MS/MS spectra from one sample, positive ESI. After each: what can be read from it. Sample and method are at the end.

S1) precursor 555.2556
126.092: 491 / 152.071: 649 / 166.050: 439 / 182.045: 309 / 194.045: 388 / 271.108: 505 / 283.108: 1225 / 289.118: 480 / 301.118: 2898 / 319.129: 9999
C26H39N2O11+; most likely C26H38N2O11 as [M+H]+. No structure assigned. Eluted at 5.4 min.
Annotated peaks: 126.092 = C7H12NO+; 152.071 = C8H10NO2+; 166.050 = C8H8NO3+; 271.108 = C15H15N2O3+; 283.108 = C16H15N2O3+; 289.118 = C15H17N2O4+; 301.118 = C16H17N2O4+; 319.129 = C16H19N2O5+

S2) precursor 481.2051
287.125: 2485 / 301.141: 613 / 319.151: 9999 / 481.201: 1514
Ranked ion formulas (unconfirmed): C22H34NaO10+, score 0.25. Neutral losses: C6H10O5 to 319.151. Eluted at 5.6 min.

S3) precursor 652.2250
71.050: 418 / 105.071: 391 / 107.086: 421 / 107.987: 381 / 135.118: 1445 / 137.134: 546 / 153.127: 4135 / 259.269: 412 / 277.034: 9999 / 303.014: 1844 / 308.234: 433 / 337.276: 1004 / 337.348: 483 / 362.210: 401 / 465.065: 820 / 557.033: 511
C30H38NO15+; most likely C30H34O15 as [M+NH4]+. No structure assigned. Eluted at 5.6 min.
Annotated peaks: 71.050 = C4H7O+; 107.086 = C8H11+; 135.118 = C10H15+; 153.127 = C10H17O+; 277.034 = C13H9O7+; 337.276 = C24H35N+•; 465.065 = C20H17O13+
Possible structures for C30H34O15 [M+NH4]+ (probability): 46% CC(C)(O)C1CC=C(COC2OC3COC(=O)c4cc(O)c(O)c(O)c4-c4c(cc(O)c(O)c4O)C(=O)OC3C(O)C2O)CC1; 54% none of these

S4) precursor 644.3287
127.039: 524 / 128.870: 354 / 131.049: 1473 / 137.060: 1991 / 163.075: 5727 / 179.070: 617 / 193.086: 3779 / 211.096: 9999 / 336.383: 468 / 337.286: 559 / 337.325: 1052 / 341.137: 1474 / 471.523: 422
C31H50NO13+; most likely C31H46O13 as [M+NH4]+. No structure assigned. A better scan would help confirm this. Eluted at 5.7 min.
Annotated peaks: 127.039 = C6H7O3+; 131.049 = C9H7O+; 137.060 = C8H9O2+; 163.075 = C10H11O2+; 179.070 = C10H11O3+; 193.086 = C11H13O3+; 211.096 = C11H15O4+; 341.137 = C20H21O5+

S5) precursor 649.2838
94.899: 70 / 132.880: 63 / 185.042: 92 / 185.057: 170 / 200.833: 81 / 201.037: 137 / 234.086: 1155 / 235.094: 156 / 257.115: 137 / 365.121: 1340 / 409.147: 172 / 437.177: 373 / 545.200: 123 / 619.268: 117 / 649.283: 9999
C31H46NaO13+; most likely C31H46O13 as [M+Na]+. No structure assigned. Eluted at 5.7 min.
Annotated peaks: 185.042 = C6H10NaO5+; 185.057 = C10H10NaO2+; 201.037 = C6H10NaO6+; 234.086 = C11H15NaO4+•; 235.094 = C11H16NaO4+; 257.115 = C14H18NaO3+; 365.121 = C16H22NaO8+; 409.147 = C18H26NaO9+; 545.200 = C26H34NaO11+; 649.283 = C31H46NaO13+ (precursor)

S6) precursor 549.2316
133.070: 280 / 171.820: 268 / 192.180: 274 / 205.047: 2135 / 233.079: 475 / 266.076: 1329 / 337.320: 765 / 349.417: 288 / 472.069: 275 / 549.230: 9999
Best ion formula, uncertain: C26H38NaO11+. A better scan would help confirm this. Eluted at 5.8 min.
Annotated peaks: 205.047 = C9H10NaO4+; 233.079 = C11H14NaO4+; 266.076 = C11H15NaO6+•; 549.230 = C26H38NaO11+ (precursor)
Possible structures for C26H38O11 [M+Na]+ (probability): 19% C=CC(C)(O)CCC=C(C)C(=O)OCC1CCC2C(C=O)=COC(OC3OC(CO)C(O)C(O)C3O)C12; 5% CC(=CCO)CCC=C(C)C(=O)OC1CC(C)C2C(OC3OC(CO)C(O)C(O)C3O)OC=C(C=O)C12; 76% none of these

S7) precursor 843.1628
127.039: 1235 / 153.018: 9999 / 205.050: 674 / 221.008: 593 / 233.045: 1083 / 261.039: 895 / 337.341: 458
Best ion formula, uncertain: C38H35O22+. Class: Tannins. A better scan would help confirm this. Eluted at 5.8 min.
Annotated peaks: 127.039 = C6H7O3+; 153.018 = C7H5O4+; 205.050 = C11H9O4+; 233.045 = C12H9O5+; 261.039 = C13H9O6+

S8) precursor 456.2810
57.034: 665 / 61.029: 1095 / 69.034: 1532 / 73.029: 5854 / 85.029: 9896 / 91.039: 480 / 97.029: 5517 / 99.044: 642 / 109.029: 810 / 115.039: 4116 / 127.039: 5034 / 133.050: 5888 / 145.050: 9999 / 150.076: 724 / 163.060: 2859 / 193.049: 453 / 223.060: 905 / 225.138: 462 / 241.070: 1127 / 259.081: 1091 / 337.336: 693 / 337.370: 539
Tentatively CCCCCCCCOC1OC(COC2OC(C)C(O)C(O)C2O)C(O)C(O)C1O or a related isomer (C20H38O10, [M+NH4]+). Eluted at 5.9 min.
Annotated peaks: 57.034 = C3H5O+; 61.029 = C2H5O2+; 69.034 = C4H5O+; 73.029 = C3H5O2+; 85.029 = C4H5O2+; 91.039 = C3H7O3+; 97.029 = C5H5O2+; 99.044 = C5H7O2+; 109.029 = C6H5O2+; 115.039 = C5H7O3+; 127.039 = C6H7O3+; 133.050 = C5H9O4+; 145.050 = C6H9O4+; 150.076 = C5H12NO4+; 163.060 = C6H11O5+; 193.049 = C10H9O4+; 223.060 = C11H11O5+; 241.070 = C11H13O6+

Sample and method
Source: Sarcococca ruscifolia
Acquired on: Orbitrap Fusion
Study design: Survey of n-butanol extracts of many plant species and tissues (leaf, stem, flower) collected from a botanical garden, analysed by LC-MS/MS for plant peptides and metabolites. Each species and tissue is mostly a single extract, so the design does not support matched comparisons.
Setting: botanical garden, adult live plants
Material: leaf
Project: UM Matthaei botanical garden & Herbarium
Tags: Plant peptides
Repository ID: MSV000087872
